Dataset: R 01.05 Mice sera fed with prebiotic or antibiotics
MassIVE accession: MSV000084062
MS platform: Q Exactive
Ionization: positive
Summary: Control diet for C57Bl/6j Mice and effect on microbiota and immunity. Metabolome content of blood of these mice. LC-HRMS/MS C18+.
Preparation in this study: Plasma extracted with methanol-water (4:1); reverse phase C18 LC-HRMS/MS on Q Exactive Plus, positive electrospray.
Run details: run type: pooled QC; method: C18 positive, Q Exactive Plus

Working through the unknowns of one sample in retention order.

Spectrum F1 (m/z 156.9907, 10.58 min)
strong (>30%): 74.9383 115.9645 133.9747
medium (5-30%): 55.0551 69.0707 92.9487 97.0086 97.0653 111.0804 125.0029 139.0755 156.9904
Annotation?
Likely inorganic or metal-containing ion.

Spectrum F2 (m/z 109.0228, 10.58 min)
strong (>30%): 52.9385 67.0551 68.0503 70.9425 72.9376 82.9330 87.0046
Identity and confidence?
Likely inorganic or metal-containing ion. A better scan would help confirm this.

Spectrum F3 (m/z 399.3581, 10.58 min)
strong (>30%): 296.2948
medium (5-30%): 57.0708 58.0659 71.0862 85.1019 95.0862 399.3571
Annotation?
Likely pendecamaine, CCCCCCCCCCCCCCCC(=O)NCCC[N+](C)(C)CC(=O)[O-] or a close isomer (C23H46N2O3, [M+H]+). Class: Carboxylic acids and derivatives.
Ranked candidates for C23H46N2O3 [M+H]+: pendecamaine, CCCCCCCCCCCCCCCC(=O)NCCC[N+](C)(C)CC(=O)[O-] 82% | not listed 18%
Assigned peaks: 399.3571 precursor | 296.2948 C19H38NO+ loss of C4H9NO2 | 95.0862 C7H11+ | 85.1019 C6H13+ | 71.0862 C5H11+ | 58.0659 C3H8N+ | 57.0708 C4H9+

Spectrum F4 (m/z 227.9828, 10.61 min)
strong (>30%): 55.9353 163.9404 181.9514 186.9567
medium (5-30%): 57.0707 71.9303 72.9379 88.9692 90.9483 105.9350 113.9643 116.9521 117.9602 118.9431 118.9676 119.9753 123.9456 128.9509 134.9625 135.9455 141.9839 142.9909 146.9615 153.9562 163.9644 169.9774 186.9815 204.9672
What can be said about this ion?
Likely inorganic or metal-containing ion.

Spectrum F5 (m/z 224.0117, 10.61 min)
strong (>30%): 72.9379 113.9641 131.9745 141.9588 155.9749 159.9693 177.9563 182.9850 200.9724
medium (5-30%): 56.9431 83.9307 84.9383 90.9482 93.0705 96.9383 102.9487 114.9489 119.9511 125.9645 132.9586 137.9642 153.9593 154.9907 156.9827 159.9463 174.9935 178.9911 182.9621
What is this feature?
Likely inorganic or metal-containing ion.

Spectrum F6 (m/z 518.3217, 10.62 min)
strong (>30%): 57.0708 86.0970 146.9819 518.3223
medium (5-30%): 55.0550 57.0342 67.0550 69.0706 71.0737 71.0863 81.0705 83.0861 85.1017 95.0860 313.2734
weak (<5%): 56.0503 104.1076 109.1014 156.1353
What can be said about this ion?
Likely the lipid PC O-16:0 (C24H50NO7P, [M+Na]+).
Assigned peaks: 518.3223 precursor | 146.9819 C2H5NaO4P+ | 109.1014 C8H13+ | 104.1076 C5H14NO+ | 95.0860 C7H11+ | 86.0970 C5H12N+ | 85.1017 C6H13+ | 83.0861 C6H11+ | 81.0705 C6H9+ | 71.0863 C5H11+ | 69.0706 C5H9+ | 67.0550 C5H7+ | 57.0708 C4H9+ | 57.0342 C3H5O+ | 56.0503 C3H6N+ | 55.0550 C4H7+

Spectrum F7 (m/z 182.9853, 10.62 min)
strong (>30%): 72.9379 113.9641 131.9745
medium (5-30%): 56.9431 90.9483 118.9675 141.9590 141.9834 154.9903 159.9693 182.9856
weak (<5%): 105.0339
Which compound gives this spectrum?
Likely inorganic or metal-containing ion.

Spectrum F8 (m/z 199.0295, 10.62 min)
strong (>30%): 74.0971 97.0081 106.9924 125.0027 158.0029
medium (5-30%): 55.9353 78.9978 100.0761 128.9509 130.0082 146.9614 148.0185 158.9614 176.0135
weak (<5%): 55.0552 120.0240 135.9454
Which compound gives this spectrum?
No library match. No formula scored well.
